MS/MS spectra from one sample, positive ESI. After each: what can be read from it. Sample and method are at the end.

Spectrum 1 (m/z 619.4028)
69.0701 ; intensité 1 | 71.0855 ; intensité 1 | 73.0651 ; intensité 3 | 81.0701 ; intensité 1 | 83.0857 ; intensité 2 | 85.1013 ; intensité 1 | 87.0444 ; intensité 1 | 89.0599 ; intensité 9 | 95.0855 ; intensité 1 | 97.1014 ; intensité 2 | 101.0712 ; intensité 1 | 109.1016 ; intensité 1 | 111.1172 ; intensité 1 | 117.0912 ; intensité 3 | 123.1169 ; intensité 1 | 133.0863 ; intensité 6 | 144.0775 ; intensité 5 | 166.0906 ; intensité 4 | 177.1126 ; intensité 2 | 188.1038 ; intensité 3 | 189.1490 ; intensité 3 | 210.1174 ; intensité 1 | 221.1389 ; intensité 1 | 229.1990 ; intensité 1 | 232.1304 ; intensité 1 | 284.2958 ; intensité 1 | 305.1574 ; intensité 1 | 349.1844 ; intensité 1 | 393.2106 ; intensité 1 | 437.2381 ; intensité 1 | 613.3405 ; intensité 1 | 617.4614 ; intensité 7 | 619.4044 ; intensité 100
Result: Ion formula probably C30H60NaO11+. Observed at 1939 s.
Annotated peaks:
69.0701 C5H9+
71.0855 C5H11+
73.0651 C4H9O+
81.0701 C6H9+
83.0857 C6H11+
85.1013 C6H13+
87.0444 C4H7O2+
89.0599 C4H9O2+
95.0855 C7H11+
97.1014 C7H13+
109.1016 C8H13+
111.1172 C8H15+
117.0912 C6H13O2+
123.1169 C9H15+
133.0863 C6H13O3+
177.1126 C8H17O4+
189.1490 C10H21O3+
221.1389 C10H21O5+
305.1574 C12H26NaO7+
619.4044 C30H60NaO11+ (precursor)

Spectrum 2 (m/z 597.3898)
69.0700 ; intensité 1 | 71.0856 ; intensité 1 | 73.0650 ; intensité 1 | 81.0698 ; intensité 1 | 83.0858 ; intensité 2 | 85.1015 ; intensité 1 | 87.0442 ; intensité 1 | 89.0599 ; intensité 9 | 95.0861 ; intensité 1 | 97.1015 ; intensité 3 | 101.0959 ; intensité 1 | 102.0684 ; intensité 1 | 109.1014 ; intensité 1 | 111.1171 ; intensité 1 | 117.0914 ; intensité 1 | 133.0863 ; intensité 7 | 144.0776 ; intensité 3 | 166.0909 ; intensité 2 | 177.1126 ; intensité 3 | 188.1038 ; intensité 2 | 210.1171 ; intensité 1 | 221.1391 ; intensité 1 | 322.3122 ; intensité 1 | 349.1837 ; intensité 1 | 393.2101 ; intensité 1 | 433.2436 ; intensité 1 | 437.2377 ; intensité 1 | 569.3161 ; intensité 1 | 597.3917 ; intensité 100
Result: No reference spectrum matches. Formula: undetermined. Small ions: 111.1171 C8H15+, 109.1014 C8H13+, 97.1015 C7H13+, 95.0861 C7H11+, 89.0599 C4H9O2+, 87.0442 C4H7O2+, 85.1015 C6H13+, 83.0858 C6H11+, 81.0698 C6H9+, 71.0856 C5H11+, 69.0700 C5H9+. Possible markers: 89.0599 (polyethylene glycol unit). Observed at 1941 s.

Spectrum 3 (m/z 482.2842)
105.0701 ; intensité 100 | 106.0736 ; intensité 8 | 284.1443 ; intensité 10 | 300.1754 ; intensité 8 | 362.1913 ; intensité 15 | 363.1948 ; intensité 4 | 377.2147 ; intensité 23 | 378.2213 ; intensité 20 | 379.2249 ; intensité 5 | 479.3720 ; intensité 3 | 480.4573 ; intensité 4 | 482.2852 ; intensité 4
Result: Tentatively N,4-bis(1-phenylethyl)-N-[4-(1-phenylethyl)phenyl]aniline, CC(c1ccccc1)c1ccc(N(c2ccc(C(C)c3ccccc3)cc2)C(C)c2ccccc2)cc1 or a related isomer (C36H35N, [M+H]+). Observed at 1949 s.
Chance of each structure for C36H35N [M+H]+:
N,4-bis(1-phenylethyl)-N-[4-(1-phenylethyl)phenyl]aniline, CC(c1ccccc1)c1ccc(N(c2ccc(C(C)c3ccccc3)cc2)C(C)c2ccccc2)cc1: 0.34
not listed: 0.66
Annotated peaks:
105.0701 C8H9+
284.1443 C21H18N+
300.1754 C22H22N+
362.1913 C27H24N+
377.2147 C28H27N+•
378.2213 C28H28N+
482.2852 C36H36N+ (precursor)

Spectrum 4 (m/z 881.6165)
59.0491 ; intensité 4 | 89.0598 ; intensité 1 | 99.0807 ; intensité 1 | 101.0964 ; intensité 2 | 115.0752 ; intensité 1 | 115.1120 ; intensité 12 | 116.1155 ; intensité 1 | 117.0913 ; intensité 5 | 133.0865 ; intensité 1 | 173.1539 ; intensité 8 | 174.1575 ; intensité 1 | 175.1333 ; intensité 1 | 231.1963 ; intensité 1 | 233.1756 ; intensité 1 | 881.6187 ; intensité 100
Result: Tentatively CCCCCCCCCCCCCCCCOCCOCCOCCOCCOCCOCCOCCOCCOCCOCCOCCOCCOCCOCCO or a related isomer (C44H90O15, [M+Na]+). Class: Organooxygen compounds. Another ion of the same compound would help confirm this. Observed at 1953 s.
Annotated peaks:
59.0491 C3H7O+
89.0598 C4H9O2+
99.0807 C6H11O+
101.0964 C6H13O+
115.0752 C6H11O2+
115.1120 C7H15O+
117.0913 C6H13O2+
133.0865 C6H13O3+
173.1539 C10H21O2+
175.1333 C9H19O3+
231.1963 C13H27O3+
233.1756 C12H25O4+
881.6187 C44H90NaO15+ (precursor)

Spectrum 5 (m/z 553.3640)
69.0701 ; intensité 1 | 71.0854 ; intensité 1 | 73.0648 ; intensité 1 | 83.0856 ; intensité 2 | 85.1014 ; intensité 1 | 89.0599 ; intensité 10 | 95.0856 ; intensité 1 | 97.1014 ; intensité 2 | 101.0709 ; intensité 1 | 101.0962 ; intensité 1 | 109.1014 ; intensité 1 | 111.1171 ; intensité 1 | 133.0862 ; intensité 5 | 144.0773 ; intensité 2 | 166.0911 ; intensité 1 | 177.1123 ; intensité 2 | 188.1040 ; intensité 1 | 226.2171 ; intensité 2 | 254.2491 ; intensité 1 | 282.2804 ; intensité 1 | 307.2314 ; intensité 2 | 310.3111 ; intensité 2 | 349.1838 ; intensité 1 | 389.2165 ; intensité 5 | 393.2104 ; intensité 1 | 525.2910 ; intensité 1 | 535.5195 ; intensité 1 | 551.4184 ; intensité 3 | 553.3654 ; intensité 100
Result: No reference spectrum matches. Formula: undetermined. Small ions: 111.1171 C8H15+, 109.1014 C8H13+, 101.0709 C4H9N2O+, 97.1014 C7H13+, 95.0856 C7H11+, 89.0599 C4H9O2+, 85.1014 C6H13+, 83.0856 C6H11+, 71.0854 C5H11+, 69.0701 C5H9+. Possible markers: 89.0599 (polyethylene glycol unit). Observed at 1955 s.

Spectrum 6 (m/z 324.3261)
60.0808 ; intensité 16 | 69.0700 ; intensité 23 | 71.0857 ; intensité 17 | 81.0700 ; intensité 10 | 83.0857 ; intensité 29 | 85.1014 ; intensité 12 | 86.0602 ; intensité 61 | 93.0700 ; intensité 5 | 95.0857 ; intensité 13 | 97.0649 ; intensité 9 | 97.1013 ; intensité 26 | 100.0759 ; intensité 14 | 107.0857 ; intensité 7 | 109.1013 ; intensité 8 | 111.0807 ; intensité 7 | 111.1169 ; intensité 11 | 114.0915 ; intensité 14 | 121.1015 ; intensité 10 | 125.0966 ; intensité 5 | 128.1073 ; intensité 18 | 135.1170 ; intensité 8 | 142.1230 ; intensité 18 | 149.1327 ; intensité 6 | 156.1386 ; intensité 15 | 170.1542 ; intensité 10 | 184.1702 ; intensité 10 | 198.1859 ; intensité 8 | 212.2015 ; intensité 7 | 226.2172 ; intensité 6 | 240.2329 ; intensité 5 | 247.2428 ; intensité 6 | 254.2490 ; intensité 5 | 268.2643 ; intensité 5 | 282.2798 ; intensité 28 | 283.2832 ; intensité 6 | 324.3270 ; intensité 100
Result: Tentatively the lipid FA 16:1 amide of isoamylamine (C21H41NO, [M+H]+). Observed at 1956 s.
Annotated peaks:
60.0808 C3H10N+
69.0700 C5H9+
71.0857 C5H11+
81.0700 C6H9+
83.0857 C6H11+
85.1014 C6H13+
86.0602 C4H8NO+
93.0700 C7H9+
95.0857 C7H11+
97.0649 C6H9O+
97.1013 C7H13+
100.0759 C5H10NO+
107.0857 C8H11+
109.1013 C8H13+
111.0807 C7H11O+
111.1169 C8H15+
114.0915 C6H12NO+
121.1015 C9H13+
125.0966 C8H13O+
128.1073 C7H14NO+
135.1170 C10H15+
142.1230 C8H16NO+
149.1327 C11H17+
156.1386 C9H18NO+
170.1542 C10H20NO+
184.1702 C11H22NO+
198.1859 C12H24NO+
212.2015 C13H26NO+
226.2172 C14H28NO+ loss of C7H14
240.2329 C15H30NO+ loss of C6H12
247.2428 C18H31+ loss of C3H11NO
254.2490 C16H32NO+ loss of C5H10
268.2643 C17H34NO+ loss of C4H8
282.2798 C18H36NO+ loss of C3H6
324.3270 C21H42NO+ (precursor)

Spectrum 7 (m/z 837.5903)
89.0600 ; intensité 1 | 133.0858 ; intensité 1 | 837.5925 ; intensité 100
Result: C42H86NaO14+; most likely C42H86O14 as [M+Na]+. No structure assigned. Another ion of the same compound would help confirm this. Observed at 1957 s.
Annotated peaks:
89.0600 C4H9O2+
133.0858 C6H13O3+
837.5925 C42H86NaO14+ (precursor)

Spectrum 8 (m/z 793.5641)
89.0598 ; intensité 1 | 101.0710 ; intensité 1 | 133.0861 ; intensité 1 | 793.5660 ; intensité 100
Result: Tentatively CCCCCCCCCCCCCCCCOCCOCCOCCOCCOCCOCCOCCOCCOCCOCCOCCOCCO or a related isomer (C40H82O13, [M+Na]+). Another ion of the same compound would help confirm this. Observed at 1962 s.
Annotated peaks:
89.0598 C4H9O2+
133.0861 C6H13O3+
793.5660 C40H82NaO13+ (precursor)

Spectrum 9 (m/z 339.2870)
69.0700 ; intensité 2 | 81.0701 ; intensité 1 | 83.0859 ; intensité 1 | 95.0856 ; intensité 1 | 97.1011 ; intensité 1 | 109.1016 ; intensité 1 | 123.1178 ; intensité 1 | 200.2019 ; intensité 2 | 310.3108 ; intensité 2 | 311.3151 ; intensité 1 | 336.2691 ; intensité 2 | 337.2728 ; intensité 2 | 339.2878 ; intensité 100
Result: Ion formula probably C19H40NaO3+. Another ion of the same compound would help confirm this. Observed at 1962 s.

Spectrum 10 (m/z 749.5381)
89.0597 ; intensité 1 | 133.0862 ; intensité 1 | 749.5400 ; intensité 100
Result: Tentatively CCCCCCCCCCCCCCCCOCCOCCOCCOCCOCCOCCOCCOCCOCCOCCOCCO or a related isomer (C38H78O12, [M+Na]+). Class: Organooxygen compounds. Another ion of the same compound would help confirm this. Observed at 1968 s.
Annotated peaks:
89.0597 C4H9O2+
133.0862 C6H13O3+
749.5400 C38H78NaO12+ (precursor)

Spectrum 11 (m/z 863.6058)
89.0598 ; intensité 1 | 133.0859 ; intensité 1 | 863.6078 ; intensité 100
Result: C44H88NaO14+; most likely C44H88O14 as [M+Na]+. No structure assigned. Another ion of the same compound would help confirm this. Observed at 1974 s.
Annotated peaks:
89.0598 C4H9O2+
133.0859 C6H13O3+
863.6078 C44H88NaO14+ (precursor)

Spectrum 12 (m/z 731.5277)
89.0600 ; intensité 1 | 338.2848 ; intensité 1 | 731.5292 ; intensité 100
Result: Ion formula probably C38H76NaO11+. Another ion of the same compound would help confirm this. Observed at 1988 s.

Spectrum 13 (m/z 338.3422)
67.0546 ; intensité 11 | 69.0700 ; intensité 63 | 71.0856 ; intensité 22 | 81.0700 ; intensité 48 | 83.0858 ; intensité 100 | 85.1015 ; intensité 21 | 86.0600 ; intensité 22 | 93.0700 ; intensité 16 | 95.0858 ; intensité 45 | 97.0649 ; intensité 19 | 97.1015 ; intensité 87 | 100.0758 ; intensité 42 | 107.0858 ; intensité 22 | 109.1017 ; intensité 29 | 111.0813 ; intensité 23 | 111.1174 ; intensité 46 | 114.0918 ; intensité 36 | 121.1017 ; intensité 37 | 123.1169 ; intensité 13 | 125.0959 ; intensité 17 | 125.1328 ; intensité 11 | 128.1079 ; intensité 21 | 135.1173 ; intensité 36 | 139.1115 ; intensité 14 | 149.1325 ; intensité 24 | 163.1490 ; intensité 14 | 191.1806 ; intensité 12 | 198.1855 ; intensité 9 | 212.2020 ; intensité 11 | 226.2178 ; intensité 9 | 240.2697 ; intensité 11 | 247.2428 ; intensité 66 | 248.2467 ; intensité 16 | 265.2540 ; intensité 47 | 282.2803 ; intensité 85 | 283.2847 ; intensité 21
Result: C22H44NO+; most likely C22H43NO as [M+H]+. No structure assigned. Observed at 2020 s.
Chance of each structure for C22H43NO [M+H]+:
N-tert-butyloctadec-9-enamide, CCCCCCCCC=CCCCCCCCC(=O)NC(C)(C)C: 0.12
not listed: 0.88
Annotated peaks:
67.0546 C5H7+
69.0700 C5H9+
71.0856 C5H11+
81.0700 C6H9+
83.0858 C6H11+
85.1015 C6H13+
86.0600 C4H8NO+
93.0700 C7H9+
95.0858 C7H11+
97.0649 C6H9O+
97.1015 C7H13+
100.0758 C5H10NO+
107.0858 C8H11+
109.1017 C8H13+
111.0813 C7H11O+
111.1174 C8H15+
114.0918 C6H12NO+
121.1017 C9H13+
123.1169 C9H15+
125.0959 C8H13O+
125.1328 C9H17+
128.1079 C7H14NO+
135.1173 C10H15+
139.1115 C9H15O+
149.1325 C11H17+
163.1490 C12H19+
198.1855 C12H24NO+
212.2020 C13H26NO+
226.2178 C14H28NO+
240.2697 C16H34N+ loss of C6H10O
265.2540 C18H33O+ loss of C4H11N
282.2803 C18H36NO+ loss of C4H8

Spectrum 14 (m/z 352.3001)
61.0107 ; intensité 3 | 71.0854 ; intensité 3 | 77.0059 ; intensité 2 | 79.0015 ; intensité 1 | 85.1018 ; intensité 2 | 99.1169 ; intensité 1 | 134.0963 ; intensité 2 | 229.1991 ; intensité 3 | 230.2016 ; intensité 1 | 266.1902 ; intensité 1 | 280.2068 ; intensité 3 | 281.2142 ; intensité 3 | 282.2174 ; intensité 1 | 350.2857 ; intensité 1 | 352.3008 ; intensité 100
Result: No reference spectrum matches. Formula: undetermined. Small ions: 134.0963 C9H12N+, 99.1169 C7H15+, 85.1018 C6H13+, 71.0854 C5H11+. Observed at 2030 s.

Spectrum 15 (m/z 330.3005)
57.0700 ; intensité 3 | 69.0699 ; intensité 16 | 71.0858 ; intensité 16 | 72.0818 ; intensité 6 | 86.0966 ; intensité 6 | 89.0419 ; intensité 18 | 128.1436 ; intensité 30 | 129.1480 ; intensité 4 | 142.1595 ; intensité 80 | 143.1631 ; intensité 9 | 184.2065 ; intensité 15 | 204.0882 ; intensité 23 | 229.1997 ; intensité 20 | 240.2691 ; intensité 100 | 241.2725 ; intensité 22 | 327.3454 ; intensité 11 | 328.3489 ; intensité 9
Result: C19H40NO3+; most likely C19H39NO3 as [M+H]+. No structure assigned. Observed at 2035 s.
Annotated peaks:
69.0699 C5H9+
71.0858 C5H11+
72.0818 C4H10N+
86.0966 C5H12N+
128.1436 C8H18N+
142.1595 C9H20N+
184.2065 C12H26N+
240.2691 C16H34N+ loss of C3H6O3

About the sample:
MS platform: maXis
Study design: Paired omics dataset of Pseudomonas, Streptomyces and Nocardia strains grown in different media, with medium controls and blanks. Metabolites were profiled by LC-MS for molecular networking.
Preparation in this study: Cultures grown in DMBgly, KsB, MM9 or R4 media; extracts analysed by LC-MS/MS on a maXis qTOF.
Medium: R4
Run type: medium control
Project: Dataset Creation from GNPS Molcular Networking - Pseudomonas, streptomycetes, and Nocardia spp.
